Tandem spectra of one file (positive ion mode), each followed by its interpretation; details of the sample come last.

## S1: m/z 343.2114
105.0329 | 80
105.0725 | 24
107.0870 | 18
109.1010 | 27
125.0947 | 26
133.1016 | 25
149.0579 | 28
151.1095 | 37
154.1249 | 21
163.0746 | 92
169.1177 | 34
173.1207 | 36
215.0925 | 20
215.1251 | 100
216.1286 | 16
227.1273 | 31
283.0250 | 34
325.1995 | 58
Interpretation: Losses from the precursor: H2O to 325.1995. Small ions: 133.1016 C10H13+, 107.0870 C8H11+. tR 5.4 min.

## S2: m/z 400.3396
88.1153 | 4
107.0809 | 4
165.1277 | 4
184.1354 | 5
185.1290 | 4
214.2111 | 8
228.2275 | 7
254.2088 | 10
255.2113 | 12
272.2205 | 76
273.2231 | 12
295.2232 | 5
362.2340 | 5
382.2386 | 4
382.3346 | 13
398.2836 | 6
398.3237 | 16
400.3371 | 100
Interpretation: Ranked ion formulas (unconfirmed): C23H46NO4+ (score 0.53, explains 45%). If C23H46NO4+: assigned ions: 382.3346 C23H44NO3+, 272.2205 C15H30NO3+, 254.2088 C15H28NO2+, 165.1277 C11H17O+. tR 4.7 min.

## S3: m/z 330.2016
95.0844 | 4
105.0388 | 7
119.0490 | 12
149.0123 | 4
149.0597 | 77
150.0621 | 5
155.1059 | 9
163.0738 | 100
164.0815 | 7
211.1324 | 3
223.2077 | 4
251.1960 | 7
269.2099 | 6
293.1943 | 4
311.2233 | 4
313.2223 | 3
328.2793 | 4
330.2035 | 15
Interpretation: Tentative composition C20H28NO3+. A better scan would help confirm this. tR 5.7 min.
Peaks:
- 330.2035 C20H28NO3+ (precursor)
- 163.0738 C10H11O2+
- 155.1059 C9H15O2+
- 149.0597 C9H9O2+
- 119.0490 C8H7O+
- 95.0844 C7H11+

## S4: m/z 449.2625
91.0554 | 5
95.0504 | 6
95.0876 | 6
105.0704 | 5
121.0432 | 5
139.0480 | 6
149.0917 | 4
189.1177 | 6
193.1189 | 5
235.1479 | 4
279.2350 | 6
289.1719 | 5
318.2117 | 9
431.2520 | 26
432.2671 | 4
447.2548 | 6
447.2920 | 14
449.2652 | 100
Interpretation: Losses from the precursor: H2O to 431.2520. Small ions: 105.0704 C8H9+. tR 4.9 min.

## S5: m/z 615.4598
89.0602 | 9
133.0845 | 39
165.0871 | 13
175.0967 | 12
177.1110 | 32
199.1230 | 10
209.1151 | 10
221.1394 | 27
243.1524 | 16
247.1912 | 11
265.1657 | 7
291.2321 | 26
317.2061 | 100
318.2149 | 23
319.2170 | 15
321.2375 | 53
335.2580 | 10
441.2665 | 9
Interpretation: Tentative composition C36H64NaO6+. A better scan would help confirm this. tR 6.2 min.
Peaks:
- 321.2375 C18H34NaO3+
- 317.2061 C18H30NaO3+
- 265.1657 C12H25O6+
- 247.1912 C13H27O4+
- 175.0967 C8H15O4+
- 165.0871 C8H14NaO2+

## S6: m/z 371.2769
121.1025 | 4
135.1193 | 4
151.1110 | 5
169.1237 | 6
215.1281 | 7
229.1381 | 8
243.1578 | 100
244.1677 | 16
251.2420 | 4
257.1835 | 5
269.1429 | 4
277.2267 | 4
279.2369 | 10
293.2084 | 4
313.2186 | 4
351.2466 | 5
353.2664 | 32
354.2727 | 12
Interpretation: Tentative composition C21H39O5+. A better scan would help confirm this. tR 5.9 min.
Peaks:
- 353.2664 C21H37O4+ (loss of H2O)
- 293.2084 C18H29O3+ (loss of C3H10O2)
- 243.1578 C13H23O4+
- 215.1281 C11H19O4+
- 169.1237 C10H17O2+
- 151.1110 C10H15O+
- 121.1025 C9H13+

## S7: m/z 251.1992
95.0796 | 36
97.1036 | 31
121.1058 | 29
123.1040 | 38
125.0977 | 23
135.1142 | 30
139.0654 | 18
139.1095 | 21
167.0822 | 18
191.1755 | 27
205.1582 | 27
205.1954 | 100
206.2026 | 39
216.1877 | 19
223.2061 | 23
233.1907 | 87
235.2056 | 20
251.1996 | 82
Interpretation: Ion formula C16H27O2+; adduct and structure open. tR 5.8 min.

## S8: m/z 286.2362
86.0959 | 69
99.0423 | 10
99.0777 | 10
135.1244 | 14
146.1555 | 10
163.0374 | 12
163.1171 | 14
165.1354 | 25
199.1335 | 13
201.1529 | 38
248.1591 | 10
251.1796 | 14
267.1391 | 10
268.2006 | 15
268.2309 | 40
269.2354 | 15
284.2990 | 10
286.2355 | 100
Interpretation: C16H32NO3+; most likely C16H31NO3 as [M+H]+. No structure assigned. tR 5.9 min.

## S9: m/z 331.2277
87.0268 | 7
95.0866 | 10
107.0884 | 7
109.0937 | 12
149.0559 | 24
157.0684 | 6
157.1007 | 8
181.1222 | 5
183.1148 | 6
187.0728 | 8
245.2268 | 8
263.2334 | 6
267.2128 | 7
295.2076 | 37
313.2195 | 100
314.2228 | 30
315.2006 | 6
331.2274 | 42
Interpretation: Tentative composition C21H31O3+. tR 5.9 min.
Peaks:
- 331.2274 C21H31O3+ (precursor)
- 313.2195 C21H29O2+ (loss of H2O)
- 295.2076 C21H27O+ (loss of 2 H2O)
- 267.2128 C20H27+ (loss of CH2O2 + H2O)
- 245.2268 C18H29+ (loss of C3H2O3)
- 181.1222 C11H17O2+
- 157.1007 C12H13+
- 95.0866 C7H11+
Structure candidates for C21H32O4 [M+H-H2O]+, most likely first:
- Alfadolone, CC12CC(=O)C3C(CCC4CC(O)CCC43C)C1CCC2C(=O)CO 9%
- CC(=O)C1(O)CCC2C3CCC4CC(O)CCC4(C)C3C(=O)CC21C 5%
- none of these 86%

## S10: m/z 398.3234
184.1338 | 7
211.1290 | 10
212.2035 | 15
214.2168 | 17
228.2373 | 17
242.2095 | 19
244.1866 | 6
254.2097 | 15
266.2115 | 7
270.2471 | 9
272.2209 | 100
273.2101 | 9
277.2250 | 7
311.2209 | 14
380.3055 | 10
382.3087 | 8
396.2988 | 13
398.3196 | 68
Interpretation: Ranked ion formulas (unconfirmed): C23H44NO4+ (score 0.22, explains 56%). tR 4.7 min.

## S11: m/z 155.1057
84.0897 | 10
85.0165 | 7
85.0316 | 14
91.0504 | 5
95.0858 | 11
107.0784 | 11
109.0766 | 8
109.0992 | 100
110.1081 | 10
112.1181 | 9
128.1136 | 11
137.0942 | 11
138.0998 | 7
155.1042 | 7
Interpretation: Tentative composition C9H15O2+. A better scan would help confirm this. tR 5.4 min.

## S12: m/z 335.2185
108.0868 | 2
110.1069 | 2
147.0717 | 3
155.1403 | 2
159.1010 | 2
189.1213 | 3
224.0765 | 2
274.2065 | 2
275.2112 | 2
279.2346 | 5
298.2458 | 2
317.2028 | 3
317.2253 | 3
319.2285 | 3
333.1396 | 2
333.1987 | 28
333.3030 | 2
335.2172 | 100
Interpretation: Ion formula C18H32NaO4+; adduct and structure open. This ion alone may not settle the call. tR 5.0 min.

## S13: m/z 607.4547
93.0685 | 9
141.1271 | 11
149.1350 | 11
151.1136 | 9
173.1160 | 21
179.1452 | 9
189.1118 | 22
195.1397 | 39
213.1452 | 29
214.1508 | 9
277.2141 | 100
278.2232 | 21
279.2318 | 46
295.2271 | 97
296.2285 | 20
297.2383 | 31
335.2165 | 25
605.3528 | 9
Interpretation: Small ions: 151.1136 C10H15O+. tR 5.3 min.

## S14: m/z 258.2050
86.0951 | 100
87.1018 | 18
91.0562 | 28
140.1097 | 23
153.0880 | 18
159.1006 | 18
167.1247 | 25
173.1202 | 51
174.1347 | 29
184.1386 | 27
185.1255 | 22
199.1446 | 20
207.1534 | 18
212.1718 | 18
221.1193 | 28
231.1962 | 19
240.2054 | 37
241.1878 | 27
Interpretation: Tentative composition C14H28NO3+. Much of the strong signal is not assigned to this ion. tR 5.3 min.

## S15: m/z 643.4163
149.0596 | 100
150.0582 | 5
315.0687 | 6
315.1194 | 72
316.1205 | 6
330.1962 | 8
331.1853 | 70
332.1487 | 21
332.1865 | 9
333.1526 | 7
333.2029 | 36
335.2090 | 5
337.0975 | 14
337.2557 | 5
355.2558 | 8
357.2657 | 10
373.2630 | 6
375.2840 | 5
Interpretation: Ion formula C36H60NaO8+; adduct and structure open. A better scan would help confirm this. tR 5.4 min.
Peaks:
- 375.2840 C22H40NaO3+
- 357.2657 C20H37O5+
- 331.1853 C18H28NaO4+
- 149.0596 C9H9O2+

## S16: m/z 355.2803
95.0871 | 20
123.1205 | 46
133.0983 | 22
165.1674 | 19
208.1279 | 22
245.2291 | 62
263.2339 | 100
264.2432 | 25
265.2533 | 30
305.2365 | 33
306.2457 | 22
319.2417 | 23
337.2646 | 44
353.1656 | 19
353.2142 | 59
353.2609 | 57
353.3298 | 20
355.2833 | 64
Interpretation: Ion formula C21H39O4+; adduct and structure open. A better scan would help confirm this. Much of the strong signal is not assigned to this ion. tR 5.9 min.

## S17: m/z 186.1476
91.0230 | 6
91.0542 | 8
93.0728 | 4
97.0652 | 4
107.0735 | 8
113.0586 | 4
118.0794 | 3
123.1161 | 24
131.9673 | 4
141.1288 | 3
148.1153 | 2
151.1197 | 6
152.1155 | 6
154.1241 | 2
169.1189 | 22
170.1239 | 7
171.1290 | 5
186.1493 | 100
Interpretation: Tentative composition C10H20NO2+. tR 5.8 min.

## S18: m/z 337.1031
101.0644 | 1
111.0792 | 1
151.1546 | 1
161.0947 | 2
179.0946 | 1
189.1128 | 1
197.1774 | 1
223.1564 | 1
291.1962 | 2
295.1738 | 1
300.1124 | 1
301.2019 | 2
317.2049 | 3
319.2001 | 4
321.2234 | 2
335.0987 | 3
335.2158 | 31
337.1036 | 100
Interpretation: Tentative composition C18H18NaO5+. This ion alone may not settle the call. tR 4.7 min.

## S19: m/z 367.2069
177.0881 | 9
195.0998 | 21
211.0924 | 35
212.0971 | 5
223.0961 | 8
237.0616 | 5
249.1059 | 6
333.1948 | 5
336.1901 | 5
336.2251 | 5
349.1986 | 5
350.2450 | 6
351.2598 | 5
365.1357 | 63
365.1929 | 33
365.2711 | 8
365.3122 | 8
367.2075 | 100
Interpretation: Tentative composition C18H32NaO6+. This spectrum alone may not be enough to confirm it. tR 5.2 min.

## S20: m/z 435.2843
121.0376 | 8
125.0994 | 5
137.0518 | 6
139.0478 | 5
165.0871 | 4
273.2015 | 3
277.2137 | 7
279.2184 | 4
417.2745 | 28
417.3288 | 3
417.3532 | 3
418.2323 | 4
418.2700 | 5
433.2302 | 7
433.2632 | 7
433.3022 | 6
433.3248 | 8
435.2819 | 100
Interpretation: Losses from the precursor: H2O to 417.2745. tR 5.2 min.

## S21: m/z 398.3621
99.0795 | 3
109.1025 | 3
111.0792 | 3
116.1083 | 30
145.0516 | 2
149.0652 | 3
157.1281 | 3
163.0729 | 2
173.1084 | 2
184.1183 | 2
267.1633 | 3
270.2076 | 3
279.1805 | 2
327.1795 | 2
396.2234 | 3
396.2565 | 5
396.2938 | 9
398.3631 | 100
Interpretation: Tentative composition C24H48NO3+. tR 5.5 min.
Peaks:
- 398.3631 C24H48NO3+ (precursor)
- 270.2076 C15H28NO3+
- 116.1083 C6H14NO+
- 111.0792 C7H11O+
- 109.1025 C8H13+
- 99.0795 C6H11O+

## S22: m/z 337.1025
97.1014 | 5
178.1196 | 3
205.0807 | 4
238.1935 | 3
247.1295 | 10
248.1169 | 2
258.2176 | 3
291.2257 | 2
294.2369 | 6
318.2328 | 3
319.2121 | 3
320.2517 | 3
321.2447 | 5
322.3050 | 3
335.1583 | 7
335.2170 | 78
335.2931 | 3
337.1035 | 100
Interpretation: Tentative composition C18H18NaO5+. This ion alone may not settle the call. tR 6.1 min.

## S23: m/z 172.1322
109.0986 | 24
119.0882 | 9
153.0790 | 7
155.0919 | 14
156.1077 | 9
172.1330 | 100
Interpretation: Tentative composition C9H18NO2+. A better scan would help confirm this. tR 5.9 min.

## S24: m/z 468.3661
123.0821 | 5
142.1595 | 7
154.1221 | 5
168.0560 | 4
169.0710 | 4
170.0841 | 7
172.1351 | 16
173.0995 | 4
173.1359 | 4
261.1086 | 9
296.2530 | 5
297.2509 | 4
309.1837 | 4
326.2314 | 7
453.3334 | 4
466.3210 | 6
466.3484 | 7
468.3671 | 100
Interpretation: Small ions: 172.1351 C9H18NO2+, 142.1595 C9H20N+, 123.0821 C8H11O+. tR 4.7 min.

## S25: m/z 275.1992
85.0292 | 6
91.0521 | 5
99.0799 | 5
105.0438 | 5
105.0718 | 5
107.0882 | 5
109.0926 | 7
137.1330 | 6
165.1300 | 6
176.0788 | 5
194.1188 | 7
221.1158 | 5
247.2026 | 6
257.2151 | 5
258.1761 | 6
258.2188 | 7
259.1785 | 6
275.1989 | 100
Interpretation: Tentative composition C18H27O2+. A better scan would help confirm this. tR 5.6 min.

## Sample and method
Organism or sample type: Homo sapiens
MS platform: maXis
Extract: 80% methanol
Method: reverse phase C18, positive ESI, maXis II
Clinical group: deceased
Treatment: decomposition of donor body outdoors
Material: skin swab
Data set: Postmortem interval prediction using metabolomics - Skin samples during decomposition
